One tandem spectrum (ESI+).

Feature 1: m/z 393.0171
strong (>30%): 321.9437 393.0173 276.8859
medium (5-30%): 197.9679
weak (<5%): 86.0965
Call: Reads as inorganic or metal-containing ion.

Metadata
Acquired on: Q Exactive
Preparation in this study: Sponge extracts analyzed on a Q Exactive in positive ESI mode, with or without post-column metal infusion.
Method: positive mode, Fe/Cu/Zn infusion
Material: sponge extract
Data set: 06102022 QE pos-mode
Keywords: sponge, metal, halogen
